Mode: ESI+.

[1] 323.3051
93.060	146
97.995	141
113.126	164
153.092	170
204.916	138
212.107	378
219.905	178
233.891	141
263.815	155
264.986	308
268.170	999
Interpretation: Best ion formula, uncertain: C20H39N2O+. A better scan would help confirm this. Eluted at 1094 s.

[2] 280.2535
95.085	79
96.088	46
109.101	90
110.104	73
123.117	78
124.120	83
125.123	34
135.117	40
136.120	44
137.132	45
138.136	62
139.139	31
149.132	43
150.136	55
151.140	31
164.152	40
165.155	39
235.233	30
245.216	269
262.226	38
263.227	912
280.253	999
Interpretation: Precursor loses NH3 to 263.227, H2O + NH3 to 245.216. No formula scored well. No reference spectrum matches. Eluted at 1098 s.

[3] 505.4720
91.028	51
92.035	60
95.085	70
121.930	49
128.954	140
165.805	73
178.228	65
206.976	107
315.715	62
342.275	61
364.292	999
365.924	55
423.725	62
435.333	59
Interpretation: Low-mass fragments fit 95.085 C7H11+, 91.028 C5H3N2+. No formula scored well. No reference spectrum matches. Eluted at 1097 s.

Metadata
Species: Homo sapiens
Acquired on: LTQ Orbitrap Velos
Study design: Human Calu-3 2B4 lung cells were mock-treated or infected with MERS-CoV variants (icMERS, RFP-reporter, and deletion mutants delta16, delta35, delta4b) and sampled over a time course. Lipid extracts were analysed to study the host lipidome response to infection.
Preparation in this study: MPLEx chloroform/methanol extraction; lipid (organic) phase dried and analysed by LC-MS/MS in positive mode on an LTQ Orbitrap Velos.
Sample: material: Calu-3 2B4 cells; treatment: MERS-CoV expressing RFP infection; time: 3 hours; method: lipidomics, positive mode
Data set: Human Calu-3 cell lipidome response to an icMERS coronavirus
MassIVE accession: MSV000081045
